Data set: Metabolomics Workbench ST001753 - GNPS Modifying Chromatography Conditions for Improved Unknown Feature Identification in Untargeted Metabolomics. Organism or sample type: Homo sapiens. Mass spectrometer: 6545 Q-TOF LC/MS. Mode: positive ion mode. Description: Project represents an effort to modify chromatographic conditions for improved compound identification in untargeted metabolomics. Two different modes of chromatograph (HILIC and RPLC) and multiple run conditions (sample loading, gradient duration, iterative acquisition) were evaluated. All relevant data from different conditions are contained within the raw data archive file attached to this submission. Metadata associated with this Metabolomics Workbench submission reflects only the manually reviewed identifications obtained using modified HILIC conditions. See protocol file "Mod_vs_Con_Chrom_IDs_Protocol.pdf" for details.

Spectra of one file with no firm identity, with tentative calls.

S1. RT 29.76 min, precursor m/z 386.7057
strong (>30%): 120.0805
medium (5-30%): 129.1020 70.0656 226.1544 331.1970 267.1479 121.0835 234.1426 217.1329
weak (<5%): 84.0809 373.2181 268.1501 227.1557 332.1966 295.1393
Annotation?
Low-mass fragments fit 120.0805 C8H10N+, 70.0656 C4H8N+. Often a marker: 120.0805 (phenylalanine immonium); isomers are possible.

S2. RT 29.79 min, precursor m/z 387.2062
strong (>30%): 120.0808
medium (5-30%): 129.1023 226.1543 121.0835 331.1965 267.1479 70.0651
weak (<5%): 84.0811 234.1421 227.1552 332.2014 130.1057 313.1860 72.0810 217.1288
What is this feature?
Low-mass fragments fit 120.0808 C8H10N+, 70.0651 C4H8N+. Often a marker: 120.0808 (phenylalanine immonium); isomers are possible.

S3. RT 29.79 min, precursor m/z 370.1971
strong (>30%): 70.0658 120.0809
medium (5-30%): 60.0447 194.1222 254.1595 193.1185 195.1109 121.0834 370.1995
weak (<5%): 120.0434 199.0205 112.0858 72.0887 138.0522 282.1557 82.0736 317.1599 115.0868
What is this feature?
Low-mass fragments fit 120.0809 C8H10N+, 70.0658 C4H8N+, 60.0447 C2H6NO+. Often a marker: 120.0809 (phenylalanine immonium), 70.0658 (proline immonium); isomers are possible. Ranked ion formulas (unconfirmed): C17H28N3O6+ 0.16.

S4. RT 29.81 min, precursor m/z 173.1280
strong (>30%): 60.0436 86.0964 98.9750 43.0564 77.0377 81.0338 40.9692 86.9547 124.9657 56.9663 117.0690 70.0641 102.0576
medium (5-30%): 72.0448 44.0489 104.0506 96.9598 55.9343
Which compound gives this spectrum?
Low-mass fragments fit 86.0964 C5H12N+, 72.0448 C3H6NO+, 70.0641 C4H8N+, 60.0436 C2H6NO+, 44.0489 C2H6N+. Often a marker: 86.0964 (leucine or isoleucine immonium), 70.0641 (proline immonium); isomers are possible.

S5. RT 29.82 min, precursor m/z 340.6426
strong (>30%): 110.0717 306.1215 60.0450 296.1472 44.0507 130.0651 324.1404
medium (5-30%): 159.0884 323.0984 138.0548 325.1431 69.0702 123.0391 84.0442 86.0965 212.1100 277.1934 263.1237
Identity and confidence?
Low-mass fragments fit 130.0651 C9H8N+, 86.0965 C5H12N+, 84.0442 C4H6NO+, 69.0702 C5H9+, 60.0450 C2H6NO+. Often a marker: 130.0651 (indole methylene); isomers are possible.

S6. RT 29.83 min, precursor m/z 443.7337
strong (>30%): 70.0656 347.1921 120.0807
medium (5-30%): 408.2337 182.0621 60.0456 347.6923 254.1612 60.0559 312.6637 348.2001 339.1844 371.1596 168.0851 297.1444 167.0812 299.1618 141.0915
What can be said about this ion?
Low-mass fragments fit 141.0915 C8H13O2+, 120.0807 C8H10N+, 70.0656 C4H8N+. Often a marker: 120.0807 (phenylalanine immonium), 70.0656 (proline immonium); isomers are possible.

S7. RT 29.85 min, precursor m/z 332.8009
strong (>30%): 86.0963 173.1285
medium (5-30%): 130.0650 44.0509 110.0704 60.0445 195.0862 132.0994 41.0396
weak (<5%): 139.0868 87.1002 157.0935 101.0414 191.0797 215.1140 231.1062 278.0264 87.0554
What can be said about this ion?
Low-mass fragments fit 130.0650 C9H8N+, 86.0963 C5H12N+, 60.0445 C2H6NO+, 41.0396 C3H5+. Often a marker: 130.0650 (indole methylene), 86.0963 (leucine or isoleucine immonium); isomers are possible.

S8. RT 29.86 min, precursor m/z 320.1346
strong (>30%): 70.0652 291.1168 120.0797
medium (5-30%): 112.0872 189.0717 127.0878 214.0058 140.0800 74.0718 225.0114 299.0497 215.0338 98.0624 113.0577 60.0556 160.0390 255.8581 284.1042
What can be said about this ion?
Low-mass fragments fit 74.0718 C2H8N3+, 70.0652 C4H8N+. Often a marker: 70.0652 (proline immonium); isomers are possible.

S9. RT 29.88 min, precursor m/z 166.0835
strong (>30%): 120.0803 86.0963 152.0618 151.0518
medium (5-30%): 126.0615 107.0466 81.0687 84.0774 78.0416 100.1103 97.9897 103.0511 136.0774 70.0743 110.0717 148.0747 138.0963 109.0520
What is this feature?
Low-mass fragments fit 86.0963 C5H12N+. Often a marker: 86.0963 (leucine or isoleucine immonium); isomers are possible.

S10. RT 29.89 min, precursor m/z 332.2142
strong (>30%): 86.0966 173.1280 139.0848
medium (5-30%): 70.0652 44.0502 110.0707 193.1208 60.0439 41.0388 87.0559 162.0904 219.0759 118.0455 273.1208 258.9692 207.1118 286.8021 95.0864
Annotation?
Low-mass fragments fit 95.0864 C7H11+, 87.0559 C3H7N2O+, 86.0966 C5H12N+, 70.0652 C4H8N+, 60.0439 C2H6NO+, 44.0502 C2H6N+, 41.0388 C3H5+. Often a marker: 86.0966 (leucine or isoleucine immonium), 70.0652 (proline immonium); isomers are possible.

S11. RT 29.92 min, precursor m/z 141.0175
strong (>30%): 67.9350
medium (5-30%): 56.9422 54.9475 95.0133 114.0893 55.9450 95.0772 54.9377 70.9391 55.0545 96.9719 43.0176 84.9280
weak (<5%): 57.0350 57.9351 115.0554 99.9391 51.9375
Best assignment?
Low-mass fragments fit 95.0133 C5H3O2+, 43.0176 C2H3O+.

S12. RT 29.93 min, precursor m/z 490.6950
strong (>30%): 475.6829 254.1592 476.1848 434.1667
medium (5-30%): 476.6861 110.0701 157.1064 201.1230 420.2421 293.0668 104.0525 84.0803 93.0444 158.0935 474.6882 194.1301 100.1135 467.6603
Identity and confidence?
Low-mass fragments fit 93.0444 C5H5N2+, 84.0803 C5H10N+.

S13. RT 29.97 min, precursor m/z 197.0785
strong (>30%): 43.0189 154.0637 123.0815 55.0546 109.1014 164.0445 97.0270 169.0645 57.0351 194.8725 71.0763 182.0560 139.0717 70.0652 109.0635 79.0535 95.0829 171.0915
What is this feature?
Low-mass fragments fit 55.0546 C4H7+, 43.0189 C2H3O+.

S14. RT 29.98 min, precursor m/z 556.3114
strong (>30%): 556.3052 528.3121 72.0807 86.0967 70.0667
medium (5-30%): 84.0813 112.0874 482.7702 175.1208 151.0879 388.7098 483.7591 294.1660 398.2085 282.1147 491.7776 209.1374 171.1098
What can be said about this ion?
Low-mass fragments fit 86.0967 C5H12N+, 84.0813 C5H10N+, 72.0807 C4H10N+. Often a marker: 86.0967 (leucine or isoleucine immonium), 84.0813 (lysine or pipecolate immonium); isomers are possible.

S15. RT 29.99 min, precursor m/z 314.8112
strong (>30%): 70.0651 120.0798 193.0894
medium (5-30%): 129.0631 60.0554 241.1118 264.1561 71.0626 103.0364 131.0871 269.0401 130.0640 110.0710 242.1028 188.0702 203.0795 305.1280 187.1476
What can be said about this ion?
Low-mass fragments fit 70.0651 C4H8N+. Often a marker: 70.0651 (proline immonium); isomers are possible.

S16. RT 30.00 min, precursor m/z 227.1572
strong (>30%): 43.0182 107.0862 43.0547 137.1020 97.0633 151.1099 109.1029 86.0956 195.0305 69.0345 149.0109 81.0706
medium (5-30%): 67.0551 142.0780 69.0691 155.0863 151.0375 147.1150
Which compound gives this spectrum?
Low-mass fragments fit 107.0862 C8H11+, 86.0956 C5H12N+, 81.0706 C6H9+, 69.0691 C5H9+, 67.0551 C5H7+, 43.0547 C3H7+. Often a marker: 86.0956 (leucine or isoleucine immonium); isomers are possible.

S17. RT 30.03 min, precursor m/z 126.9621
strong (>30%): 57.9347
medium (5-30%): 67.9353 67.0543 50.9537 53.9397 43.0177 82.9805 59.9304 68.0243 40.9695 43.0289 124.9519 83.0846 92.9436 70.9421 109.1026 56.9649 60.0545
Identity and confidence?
Not annotated.

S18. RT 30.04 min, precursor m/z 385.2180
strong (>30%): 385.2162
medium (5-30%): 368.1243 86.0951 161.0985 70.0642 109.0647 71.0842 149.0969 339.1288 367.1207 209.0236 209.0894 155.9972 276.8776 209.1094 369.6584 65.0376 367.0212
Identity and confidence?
Low-mass fragments fit 149.0969 C10H13O+, 86.0951 C5H12N+, 71.0842 C5H11+, 70.0642 C4H8N+. Often a marker: 86.0951 (leucine or isoleucine immonium), 70.0642 (proline immonium); isomers are possible.

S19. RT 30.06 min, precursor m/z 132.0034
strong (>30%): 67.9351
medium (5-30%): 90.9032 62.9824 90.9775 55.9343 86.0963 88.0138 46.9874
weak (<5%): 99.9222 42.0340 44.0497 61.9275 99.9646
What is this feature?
Reads as inorganic or metal-containing ion. Confidence 0.80.

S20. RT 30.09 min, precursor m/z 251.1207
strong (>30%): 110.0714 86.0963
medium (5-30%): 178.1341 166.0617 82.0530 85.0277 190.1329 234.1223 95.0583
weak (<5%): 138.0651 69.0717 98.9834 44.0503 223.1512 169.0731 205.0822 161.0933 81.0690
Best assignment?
Low-mass fragments fit 86.0963 C5H12N+. Often a marker: 86.0963 (leucine or isoleucine immonium); isomers are possible. Ranked ion formulas (unconfirmed): C13H19N2OS+ 0.19.

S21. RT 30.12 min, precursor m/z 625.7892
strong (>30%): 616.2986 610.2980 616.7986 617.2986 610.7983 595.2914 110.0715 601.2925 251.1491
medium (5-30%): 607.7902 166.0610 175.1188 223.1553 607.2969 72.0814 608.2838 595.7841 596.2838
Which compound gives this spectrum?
Low-mass fragments fit 72.0814 C4H10N+.

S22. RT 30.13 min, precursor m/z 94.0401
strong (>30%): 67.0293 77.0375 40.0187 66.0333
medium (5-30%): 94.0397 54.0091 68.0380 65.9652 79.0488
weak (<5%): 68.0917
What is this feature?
C4H4N3+; most likely C4H3N3 as [M+H]+. No structure assigned. Confidence 0.89.
Fragment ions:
94.0397 precursor
67.0293 C3H3N2+
40.0187 C2H2N+
Possible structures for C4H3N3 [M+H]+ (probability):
2-(aminomethylidene)propanedinitrile, N#CC(C#N)=CN 0.08
1H-imidazole-5-carbonitrile, N#Cc1cnc[nH]1 0.06
other 0.86

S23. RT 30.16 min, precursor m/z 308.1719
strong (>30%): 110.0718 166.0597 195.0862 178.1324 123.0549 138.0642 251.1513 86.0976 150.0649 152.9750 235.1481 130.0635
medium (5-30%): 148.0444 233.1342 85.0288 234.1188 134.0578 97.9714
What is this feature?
Low-mass fragments fit 85.0288 C4H5O2+.

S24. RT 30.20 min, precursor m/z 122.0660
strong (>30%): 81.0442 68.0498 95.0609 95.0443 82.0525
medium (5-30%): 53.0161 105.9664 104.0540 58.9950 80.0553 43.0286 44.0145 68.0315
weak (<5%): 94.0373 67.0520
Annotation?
Neutral losses: C2H2O to 80.0553.

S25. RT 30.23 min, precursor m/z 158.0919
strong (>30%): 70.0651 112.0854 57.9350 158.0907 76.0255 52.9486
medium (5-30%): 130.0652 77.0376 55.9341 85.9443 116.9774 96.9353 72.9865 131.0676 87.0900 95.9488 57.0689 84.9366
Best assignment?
Ion formula probably C6H12N3O2+.
